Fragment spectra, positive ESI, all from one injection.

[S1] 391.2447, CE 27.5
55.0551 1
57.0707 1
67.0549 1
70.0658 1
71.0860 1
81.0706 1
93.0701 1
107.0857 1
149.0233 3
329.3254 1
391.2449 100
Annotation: Small ions: 107.0857 C8H11+, 93.0701 C7H9+, 71.0860 C5H11+.

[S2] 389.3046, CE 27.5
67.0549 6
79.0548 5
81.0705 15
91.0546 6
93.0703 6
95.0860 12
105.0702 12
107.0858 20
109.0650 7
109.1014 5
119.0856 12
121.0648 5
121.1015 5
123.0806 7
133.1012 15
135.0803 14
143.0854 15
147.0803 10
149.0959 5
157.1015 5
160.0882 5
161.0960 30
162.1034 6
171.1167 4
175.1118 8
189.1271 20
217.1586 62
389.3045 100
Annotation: C25H41O3+; most likely C25H40O3 as [M+H]+. No structure assigned. Likely class: Prenol lipids. Estimated probability 0.82.
Assigned peaks: m/z 389.3045 precursor; m/z 217.1586 C15H21O+; m/z 189.1271 C13H17O+; m/z 175.1118 C12H15O+; m/z 171.1167 C13H15+; m/z 162.1034 C11H14O+•; m/z 161.0960 C11H13O+; m/z 157.1015 C12H13+; m/z 149.0959 C10H13O+; m/z 147.0803 C10H11O+; m/z 143.0854 C11H11+; m/z 135.0803 C9H11O+; m/z 133.1012 C10H13+; m/z 123.0806 C8H11O+; m/z 121.1015 C9H13+; m/z 121.0648 C8H9O+; m/z 119.0856 C9H11+; m/z 109.1014 C8H13+; m/z 109.0650 C7H9O+; m/z 107.0858 C8H11+; m/z 105.0702 C8H9+; m/z 95.0860 C7H11+; m/z 93.0703 C7H9+; m/z 91.0546 C7H7+; m/z 81.0705 C6H9+; m/z 79.0548 C6H7+; m/z 67.0549 C5H7+
Ranked candidates for C25H40O3 [M+H]+: 0.16 C=CCC1CC2(C)C(=CC1=O)C(OC(=O)CCCCCCCCC)CCC2C; 0.06 CCCCCCCCCC(=O)OC1CCC2=CC(=O)C(=C(C)C)CC2(C)C1C (in silico); 0.78 not listed

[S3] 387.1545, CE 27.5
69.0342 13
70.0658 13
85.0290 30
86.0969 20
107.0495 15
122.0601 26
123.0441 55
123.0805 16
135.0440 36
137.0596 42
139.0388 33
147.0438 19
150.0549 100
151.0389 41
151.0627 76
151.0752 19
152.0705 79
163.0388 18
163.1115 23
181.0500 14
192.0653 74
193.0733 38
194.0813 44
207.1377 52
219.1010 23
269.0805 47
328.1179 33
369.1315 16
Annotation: Tentatively N-Acetyldopamine dimer-3, CC(=O)NCCc1ccc2c(c1)OC(NC(C)=O)C(c1ccc(O)c(O)c1)O2 or a related isomer (C20H22N2O6, [M+H]+). Likely class: Benzodioxanes. Estimated probability 0.51.
Assigned peaks: m/z 328.1179 C18H18NO5+ loss of C2H5NO; m/z 269.0805 C16H13O4+; m/z 219.1010 C13H15O3+; m/z 207.1377 C13H19O2+; m/z 194.0813 C10H12NO3+; m/z 193.0733 C10H11NO3+•; m/z 192.0653 C10H10NO3+; m/z 181.0500 C9H9O4+; m/z 163.1115 C11H15O+; m/z 163.0388 C9H7O3+; m/z 152.0705 C8H10NO2+; m/z 151.0752 C9H11O2+; m/z 151.0627 C8H9NO2+•; m/z 151.0389 C8H7O3+; m/z 150.0549 C8H8NO2+; m/z 147.0438 C9H7O2+; m/z 139.0388 C7H7O3+; m/z 137.0596 C8H9O2+; m/z 135.0440 C8H7O2+; m/z 123.0805 C8H11O+; m/z 123.0441 C7H7O2+; m/z 122.0601 C7H8NO+; m/z 107.0495 C7H7O+; m/z 86.0969 C5H12N+; m/z 85.0290 C4H5O2+; m/z 70.0658 C4H8N+; m/z 69.0342 C4H5O+
Ranked candidates for C20H22N2O6 [M+H]+: 0.38 N-Acetyldopamine dimer-3, CC(=O)NCCc1ccc2c(c1)OC(NC(C)=O)C(c1ccc(O)c(O)c1)O2; 0.35 N-Acetyldopamine dimer-1, CC(=O)NCCc1ccc2c(c1)OC(c1ccc(O)c(O)c1)C(NC(C)=O)O2; 0.27 not listed

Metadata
Species named by the depositors: Cyperus rotundus
Instrument: Q Exactive
Data set: Reference metabolome of Cyperus rotundus, several tissues, redundant spectra removed
